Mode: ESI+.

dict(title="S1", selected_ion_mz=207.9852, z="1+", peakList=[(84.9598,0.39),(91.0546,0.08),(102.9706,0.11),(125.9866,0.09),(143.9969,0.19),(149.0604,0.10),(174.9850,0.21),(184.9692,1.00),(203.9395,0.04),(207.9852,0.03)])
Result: Reads as inorganic or metal-containing ion. (p = 0.80). RT 16 s.

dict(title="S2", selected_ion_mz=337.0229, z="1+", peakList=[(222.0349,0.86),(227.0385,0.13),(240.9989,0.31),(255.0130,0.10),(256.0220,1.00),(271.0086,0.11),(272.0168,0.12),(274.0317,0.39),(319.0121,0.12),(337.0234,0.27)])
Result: Probably not a sample metabolite as such: calcium adduct ion, CaC13H13O8+. (p = 0.55). RT 84 s.

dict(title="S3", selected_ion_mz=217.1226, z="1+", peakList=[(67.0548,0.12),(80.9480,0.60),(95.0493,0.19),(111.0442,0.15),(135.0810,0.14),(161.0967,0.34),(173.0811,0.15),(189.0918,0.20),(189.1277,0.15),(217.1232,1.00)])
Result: Ion formula C14H17O2+; adduct and structure open. (p = 1.00). RT 119 s.
Fragment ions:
217.1232 = precursor
189.1277 = C13H17O+ (loss of CO)
189.0918 = C12H13O2+ (loss of C2H4)
161.0967 = C11H13O+ (loss of C3H4O)
135.0810 = C9H11O+ (loss of C5H6O)
111.0442 = C6H7O2+
95.0493 = C6H7O+
67.0548 = C5H7+

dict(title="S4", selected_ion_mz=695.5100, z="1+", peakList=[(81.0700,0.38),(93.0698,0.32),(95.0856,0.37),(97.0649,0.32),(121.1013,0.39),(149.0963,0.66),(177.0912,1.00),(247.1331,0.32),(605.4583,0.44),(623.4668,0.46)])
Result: Tentative formulas, best first: C40H71O9+ (96% of fragment height). The first would be C40H70O9 as [M+H]+. Under C40H71O9+: assigned ions: 623.4668 C40H63O5+, 605.4583 C40H61O4+, 247.1331 C15H19O3+, 177.0912 C11H13O2+, 149.0963 C10H13O+, 121.1013 C9H13+, 97.0649 C6H9O+, 95.0856 C7H11+, 93.0698 C7H9+, 81.0700 C6H9+. RT 113 s.

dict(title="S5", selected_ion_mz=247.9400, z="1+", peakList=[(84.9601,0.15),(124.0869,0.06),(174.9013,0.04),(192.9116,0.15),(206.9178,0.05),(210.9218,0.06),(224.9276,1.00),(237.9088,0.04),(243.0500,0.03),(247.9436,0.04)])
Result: Reads as inorganic or metal-containing ion. (p = 0.80). RT 21 s.

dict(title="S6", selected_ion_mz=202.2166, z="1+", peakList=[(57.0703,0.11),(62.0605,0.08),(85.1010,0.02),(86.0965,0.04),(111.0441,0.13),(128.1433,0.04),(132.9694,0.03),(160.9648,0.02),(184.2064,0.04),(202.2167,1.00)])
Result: Ion C12H28NO+, likely [M+H]+ of C12H27NO; structure open. (p = 0.72). RT 94 s.
Fragment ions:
202.2167 = precursor
184.2064 = C12H26N+ (loss of H2O)
128.1433 = C8H18N+ (loss of C4H10O)
86.0965 = C5H12N+
85.1010 = C6H13+
62.0605 = C2H8NO+
57.0703 = C4H9+

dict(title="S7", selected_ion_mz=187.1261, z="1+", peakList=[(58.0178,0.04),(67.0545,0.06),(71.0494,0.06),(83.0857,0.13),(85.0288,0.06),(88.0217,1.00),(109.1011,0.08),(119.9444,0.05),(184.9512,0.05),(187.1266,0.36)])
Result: Ion C9H19N2S+, likely [M+H]+ of C9H18N2S; structure open. (p = 0.73). RT 7 s.
Ranked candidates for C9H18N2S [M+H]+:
3-cyclohexyl-1,1-dimethylthiourea, CN(C)C(=S)NC1CCCCC1, p=0.38
not listed, p=0.62
Fragment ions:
187.1266 = precursor
109.1011 = C8H13+ (loss of CH6N2S)
88.0217 = C3H6NS+ (loss of C6H13N)
83.0857 = C6H11+
67.0545 = C5H7+

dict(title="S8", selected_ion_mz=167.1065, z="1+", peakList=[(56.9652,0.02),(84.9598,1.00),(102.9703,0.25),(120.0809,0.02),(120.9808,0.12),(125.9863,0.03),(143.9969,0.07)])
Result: Best ion formula, uncertain: C10H15O2+. Some main peaks are unassigned, so the spectrum may be mixed. RT 37 s.

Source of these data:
Instrument: Q Exactive
Run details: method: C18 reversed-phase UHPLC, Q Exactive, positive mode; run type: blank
Dataset: EMP 500 Metabolomics
Repository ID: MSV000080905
